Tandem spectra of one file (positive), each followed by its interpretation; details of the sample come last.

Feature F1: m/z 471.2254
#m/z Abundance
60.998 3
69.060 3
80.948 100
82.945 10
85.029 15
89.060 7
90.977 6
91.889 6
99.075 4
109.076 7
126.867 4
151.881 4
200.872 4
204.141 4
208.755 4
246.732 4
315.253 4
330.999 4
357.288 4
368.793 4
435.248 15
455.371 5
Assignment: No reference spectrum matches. No confident formula. Precursor loses HCl to 435.248. Low-mass fragments fit 109.076 C6H9N2+, 89.060 C4H9O2+, 85.029 C4H5O2+. Observed at 301 s.

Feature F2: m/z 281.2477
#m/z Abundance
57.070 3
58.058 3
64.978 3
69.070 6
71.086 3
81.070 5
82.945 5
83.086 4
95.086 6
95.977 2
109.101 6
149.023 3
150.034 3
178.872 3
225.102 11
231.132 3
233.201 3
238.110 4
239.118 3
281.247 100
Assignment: Tentative composition C18H33O2+. Observed at 351 s.

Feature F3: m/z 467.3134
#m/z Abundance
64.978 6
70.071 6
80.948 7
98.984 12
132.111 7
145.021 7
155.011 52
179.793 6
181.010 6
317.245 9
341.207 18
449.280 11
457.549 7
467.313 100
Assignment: Tentative composition C23H48O7P+. Observed at 351 s.

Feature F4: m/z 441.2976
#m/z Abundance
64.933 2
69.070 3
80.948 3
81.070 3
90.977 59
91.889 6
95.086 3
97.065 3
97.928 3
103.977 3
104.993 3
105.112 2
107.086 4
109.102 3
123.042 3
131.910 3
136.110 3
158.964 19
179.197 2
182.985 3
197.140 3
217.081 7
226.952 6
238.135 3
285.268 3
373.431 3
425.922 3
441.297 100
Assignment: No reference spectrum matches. No confident formula. Low-mass fragments fit 109.102 C8H13+, 107.086 C8H11+, 69.070 C5H9+. Observed at 369 s.

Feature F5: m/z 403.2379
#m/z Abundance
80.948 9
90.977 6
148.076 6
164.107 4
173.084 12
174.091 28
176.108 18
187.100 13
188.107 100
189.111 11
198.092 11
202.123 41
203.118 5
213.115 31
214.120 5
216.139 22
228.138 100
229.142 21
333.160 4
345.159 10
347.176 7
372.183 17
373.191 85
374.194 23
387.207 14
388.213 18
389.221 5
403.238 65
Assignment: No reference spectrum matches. Formula candidates: C26H31N2O2+ 0.84. If right, neutral C26H30N2O2, [M+H]+. If C26H31N2O2+: peaks explained: 387.207 C25H27N2O2+, 373.191 C24H25N2O2+, 347.176 C22H23N2O2+, 345.159 C22H21N2O2+, 228.138 C15H18NO+, 216.139 C14H18NO+, 203.118 C12H15N2O+, 202.123 C13H16NO+, 198.092 C13H12NO+, 188.107 C12H14NO+, 176.108 C11H14NO+, 174.091 C11H12NO+, 148.076 C9H10NO+. Observed at 376 s.

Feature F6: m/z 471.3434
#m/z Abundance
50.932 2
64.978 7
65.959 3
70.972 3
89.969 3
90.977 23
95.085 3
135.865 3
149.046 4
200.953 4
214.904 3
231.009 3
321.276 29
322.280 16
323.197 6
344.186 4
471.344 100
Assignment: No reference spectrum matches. No confident formula. Low-mass fragments fit 149.046 C6H5N4O+, 95.085 C7H11+. Observed at 382 s.

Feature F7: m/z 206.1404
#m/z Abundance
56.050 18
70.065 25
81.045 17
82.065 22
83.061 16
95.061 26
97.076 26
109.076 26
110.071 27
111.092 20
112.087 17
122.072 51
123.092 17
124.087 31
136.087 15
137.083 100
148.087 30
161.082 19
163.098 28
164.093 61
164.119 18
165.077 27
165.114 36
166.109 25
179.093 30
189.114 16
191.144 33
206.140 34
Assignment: Tentative composition C10H16N5+. Observed at 448 s.
Peak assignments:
- m/z 56.050 C3H6N+
- m/z 70.065 C4H8N+
- m/z 81.045 C4H5N2+
- m/z 82.065 C5H8N+
- m/z 83.061 C4H7N2+
- m/z 95.061 C5H7N2+
- m/z 97.076 C5H9N2+
- m/z 109.076 C6H9N2+ (loss of C4H7N3)
- m/z 110.071 C5H8N3+ (loss of C5H8N2)
- m/z 111.092 C6H11N2+ (loss of C4H5N3)
- m/z 112.087 C5H10N3+ (loss of C5H6N2)
- m/z 122.072 C6H8N3+ (loss of C4H8N2)
- m/z 123.092 C7H11N2+ (loss of C3H5N3)
- m/z 124.087 C6H10N3+ (loss of C4H6N2)
- m/z 136.087 C7H10N3+ (loss of C3H6N2)
- m/z 137.083 C6H9N4+ (loss of C4H7N)
- m/z 148.087 C8H10N3+ (loss of C2H6N2)
- m/z 161.082 C8H9N4+ (loss of C2H7N)
- m/z 163.098 C8H11N4+ (loss of C2H5N)
- m/z 164.093 C7H10N5+ (loss of C3H6)
- m/z 164.119 C9H14N3+ (loss of CH2N2)
- m/z 165.114 C8H13N4+ (loss of C2H3N)
- m/z 166.109 C7H12N5+ (loss of C3H4)
- m/z 189.114 C10H13N4+ (loss of NH3)
- m/z 206.140 C10H16N5+ (precursor)

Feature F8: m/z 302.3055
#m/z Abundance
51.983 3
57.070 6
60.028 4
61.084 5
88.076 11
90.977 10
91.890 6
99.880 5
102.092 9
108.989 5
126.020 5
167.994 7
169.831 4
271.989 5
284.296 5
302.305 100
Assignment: The ion is C18H40NO2+. Observed at 495 s.

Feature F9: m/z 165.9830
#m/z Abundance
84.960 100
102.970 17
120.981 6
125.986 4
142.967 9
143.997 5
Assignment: Reads as inorganic or metal-containing ion. Observed at 528 s.

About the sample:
Species: Mus musculus
MS platform: Q Exactive
Material: feces
Data set: Mono-Colonized GF Reporter Mice
Accession: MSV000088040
